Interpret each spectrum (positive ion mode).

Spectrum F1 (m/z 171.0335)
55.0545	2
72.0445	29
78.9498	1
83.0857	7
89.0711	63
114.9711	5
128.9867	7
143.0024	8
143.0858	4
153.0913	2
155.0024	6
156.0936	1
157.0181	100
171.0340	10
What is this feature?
Probably not a sample metabolite as such: calcium adduct ion, CaC7H10NNa+. Eluted at 726 s.

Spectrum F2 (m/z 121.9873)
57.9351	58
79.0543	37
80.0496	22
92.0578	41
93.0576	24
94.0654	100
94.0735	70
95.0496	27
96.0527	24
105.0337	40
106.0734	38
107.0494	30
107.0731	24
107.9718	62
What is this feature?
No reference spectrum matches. No confident formula. Eluted at 726 s.

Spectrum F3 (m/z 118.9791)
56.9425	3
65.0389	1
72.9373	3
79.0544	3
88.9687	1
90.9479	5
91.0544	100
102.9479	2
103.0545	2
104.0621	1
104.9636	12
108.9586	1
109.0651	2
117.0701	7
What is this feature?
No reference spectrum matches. No confident formula. Eluted at 726 s.

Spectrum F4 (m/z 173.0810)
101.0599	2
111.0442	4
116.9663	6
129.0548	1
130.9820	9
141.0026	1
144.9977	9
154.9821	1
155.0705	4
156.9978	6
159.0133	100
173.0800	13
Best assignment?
Ion formula probably C8H13O4+. This spectrum alone may not be enough to confirm it. Much of the strong signal is not assigned to this ion. Eluted at 727 s.

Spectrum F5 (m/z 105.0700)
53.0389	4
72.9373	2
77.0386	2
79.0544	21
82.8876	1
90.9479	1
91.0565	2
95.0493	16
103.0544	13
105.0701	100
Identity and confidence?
The ion is C8H9+. Eluted at 727 s.

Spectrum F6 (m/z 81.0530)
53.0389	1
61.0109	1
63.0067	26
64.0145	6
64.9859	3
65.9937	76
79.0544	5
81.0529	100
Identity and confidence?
Ion formula probably C5H6N+. The selected precursor is its M+1 isotope peak. Eluted at 728 s.

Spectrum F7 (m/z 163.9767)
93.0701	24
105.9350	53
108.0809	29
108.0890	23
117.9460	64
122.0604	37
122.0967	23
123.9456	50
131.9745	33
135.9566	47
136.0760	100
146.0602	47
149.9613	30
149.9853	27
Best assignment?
Reads as inorganic or metal-containing ion. Eluted at 728 s.

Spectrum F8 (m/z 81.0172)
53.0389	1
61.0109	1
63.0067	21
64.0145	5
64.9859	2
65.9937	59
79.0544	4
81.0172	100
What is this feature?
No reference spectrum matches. No confident formula. Neutral losses: H2O to 63.0067. Eluted at 728 s.

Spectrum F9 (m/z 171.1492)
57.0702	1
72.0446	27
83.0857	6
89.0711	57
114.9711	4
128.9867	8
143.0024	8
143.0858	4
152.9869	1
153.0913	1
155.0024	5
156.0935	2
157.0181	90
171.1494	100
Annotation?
Ion formula probably C9H19N2O+. Eluted at 729 s.

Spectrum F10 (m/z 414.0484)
85.0286	47	C4H5O2+
87.0440	6	C4H7O2+
121.0054	10	C4H6ClO2+
124.0760	6
138.0918	31
162.0322	8	C6H9ClNO2+
163.0160	12	C6H8ClO3+
168.0658	15	C8H10NO3+
180.9821	16	C6H7Cl2O2+
198.9928	65	C6H9Cl2O3+
260.0917	39
273.1238	100
277.1188	20
361.1281	6
Annotation?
The ion is C12H23Cl3NO8+. Eluted at 730 s.

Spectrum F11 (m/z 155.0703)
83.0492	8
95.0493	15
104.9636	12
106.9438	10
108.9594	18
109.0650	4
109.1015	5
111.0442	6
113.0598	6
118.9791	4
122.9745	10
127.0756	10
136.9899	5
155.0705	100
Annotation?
The ion is C8H11O3+. This scan alone may not settle the call. Eluted at 730 s.

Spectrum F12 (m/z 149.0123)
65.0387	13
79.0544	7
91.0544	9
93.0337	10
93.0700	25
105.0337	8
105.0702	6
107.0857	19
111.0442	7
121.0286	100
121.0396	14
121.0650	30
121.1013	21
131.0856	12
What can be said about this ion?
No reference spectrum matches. No confident formula. Eluted at 731 s.

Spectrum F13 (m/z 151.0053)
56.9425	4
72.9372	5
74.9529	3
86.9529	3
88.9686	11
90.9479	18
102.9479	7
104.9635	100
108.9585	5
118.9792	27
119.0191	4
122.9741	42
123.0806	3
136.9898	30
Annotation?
Reads as inorganic or metal-containing ion. Eluted at 731 s.

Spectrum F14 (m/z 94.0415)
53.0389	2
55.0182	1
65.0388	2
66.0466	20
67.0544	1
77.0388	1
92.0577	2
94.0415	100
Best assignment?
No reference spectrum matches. No confident formula. Neutral losses: CO to 66.0466. Fragments with one fitting formula: 65.0388 C5H5+, 53.0389 C4H5+. Eluted at 734 s.

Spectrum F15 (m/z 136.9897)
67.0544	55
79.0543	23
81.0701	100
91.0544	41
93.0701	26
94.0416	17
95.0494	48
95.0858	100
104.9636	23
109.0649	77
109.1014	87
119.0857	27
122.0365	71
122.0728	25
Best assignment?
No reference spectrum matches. No confident formula. Neutral losses: CH4O to 104.9636. Eluted at 735 s.

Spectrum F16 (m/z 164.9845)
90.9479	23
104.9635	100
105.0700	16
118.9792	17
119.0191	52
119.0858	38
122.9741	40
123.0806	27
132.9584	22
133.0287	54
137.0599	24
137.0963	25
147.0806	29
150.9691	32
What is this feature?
Probably not a sample metabolite as such: iron adduct ion, FeC3H9O4+. This scan alone may not settle the call. Eluted at 736 s.

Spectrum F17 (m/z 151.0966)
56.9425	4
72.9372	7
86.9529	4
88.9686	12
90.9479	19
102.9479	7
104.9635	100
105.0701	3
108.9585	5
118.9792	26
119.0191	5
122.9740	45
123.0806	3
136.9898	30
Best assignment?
Ion C6H15O4+, likely [M+H]+ of C6H14O4; structure open. Much of the strong signal is not assigned to this ion. Eluted at 736 s.

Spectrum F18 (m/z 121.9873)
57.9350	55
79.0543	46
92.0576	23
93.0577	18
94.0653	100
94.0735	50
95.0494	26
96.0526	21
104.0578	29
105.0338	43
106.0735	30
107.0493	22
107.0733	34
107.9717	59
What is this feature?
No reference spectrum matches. No confident formula. Eluted at 736 s.

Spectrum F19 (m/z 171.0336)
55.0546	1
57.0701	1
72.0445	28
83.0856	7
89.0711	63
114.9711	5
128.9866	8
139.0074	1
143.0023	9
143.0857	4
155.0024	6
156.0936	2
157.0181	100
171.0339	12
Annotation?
Probably not a sample metabolite as such: calcium adduct ion, CaC7H10NNa+. Eluted at 737 s.

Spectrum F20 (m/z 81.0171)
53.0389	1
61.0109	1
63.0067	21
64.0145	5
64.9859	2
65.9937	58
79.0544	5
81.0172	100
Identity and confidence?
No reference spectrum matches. No confident formula. Neutral losses: H2O to 63.0067. Eluted at 739 s.

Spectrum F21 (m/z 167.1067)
84.9599	51
93.0701	18	C7H9+ loss of C3H6O2
102.9707	8
107.0857	42	C8H11+ loss of C2H4O2
109.0650	12	C7H9O+ loss of C3H6O
121.0650	9	C8H9O+ loss of C2H6O
121.1014	49	C9H13+ loss of CH2O2
123.0807	13	C8H11O+ loss of C2H4O
125.0963	13	C8H13O+ loss of C2H2O
126.0915	15
139.1119	8	C9H15O+ loss of CO
149.0236	13
149.0964	37	C10H13O+ loss of H2O
167.1069	100	precursor
Identity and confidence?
The ion is C10H15O2+. Eluted at 740 s.

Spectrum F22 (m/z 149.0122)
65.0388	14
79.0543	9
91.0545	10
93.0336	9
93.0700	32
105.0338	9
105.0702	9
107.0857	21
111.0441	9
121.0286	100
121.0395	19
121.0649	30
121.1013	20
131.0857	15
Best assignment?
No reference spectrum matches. No confident formula. Eluted at 741 s.

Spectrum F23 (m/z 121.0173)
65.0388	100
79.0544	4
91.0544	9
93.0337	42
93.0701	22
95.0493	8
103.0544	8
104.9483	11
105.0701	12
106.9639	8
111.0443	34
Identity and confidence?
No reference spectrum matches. No confident formula. Eluted at 743 s.

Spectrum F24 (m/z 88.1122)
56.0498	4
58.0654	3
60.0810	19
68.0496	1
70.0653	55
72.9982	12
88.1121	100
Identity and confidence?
Ion C5H14N+, likely [M+H]+ of C5H13N; structure open. Eluted at 745 s.

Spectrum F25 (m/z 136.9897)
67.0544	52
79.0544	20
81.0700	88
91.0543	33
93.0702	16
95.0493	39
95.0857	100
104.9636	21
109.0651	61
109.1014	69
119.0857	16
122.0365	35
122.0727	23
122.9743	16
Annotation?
Probably not a sample metabolite as such: iron adduct ion, FeC2H9O3+. This scan alone may not settle the call. Eluted at 749 s.

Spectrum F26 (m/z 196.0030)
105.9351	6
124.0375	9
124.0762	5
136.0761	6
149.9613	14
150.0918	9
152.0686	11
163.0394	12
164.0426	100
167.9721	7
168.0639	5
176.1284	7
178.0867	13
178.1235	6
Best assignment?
Probably not a sample metabolite as such: iron adduct ion, FeC4H12O5+. This scan alone may not settle the call. Eluted at 749 s.

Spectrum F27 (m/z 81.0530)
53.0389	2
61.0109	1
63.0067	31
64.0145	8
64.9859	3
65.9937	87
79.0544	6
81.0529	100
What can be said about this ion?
Ion formula probably C5H6N+. The selected precursor is its M+1 isotope peak. Eluted at 749 s.

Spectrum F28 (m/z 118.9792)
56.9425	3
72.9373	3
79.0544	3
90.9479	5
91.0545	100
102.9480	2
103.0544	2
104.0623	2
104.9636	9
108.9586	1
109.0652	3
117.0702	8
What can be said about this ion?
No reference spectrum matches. No confident formula. Eluted at 749 s.

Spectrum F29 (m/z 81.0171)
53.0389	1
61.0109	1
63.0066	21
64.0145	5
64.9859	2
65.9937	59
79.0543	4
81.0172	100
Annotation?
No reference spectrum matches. No confident formula. Neutral losses: H2O to 63.0066. Eluted at 750 s.

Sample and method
MS platform: Q Exactive HF
Preparation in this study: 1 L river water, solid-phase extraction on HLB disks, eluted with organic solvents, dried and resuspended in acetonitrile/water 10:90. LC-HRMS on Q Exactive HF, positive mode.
Material: river surface water
Method: LC-HRMS Q Exactive HF, positive mode
Extract: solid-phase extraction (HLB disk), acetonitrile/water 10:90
Setting: river, Luxembourg monitoring
Project: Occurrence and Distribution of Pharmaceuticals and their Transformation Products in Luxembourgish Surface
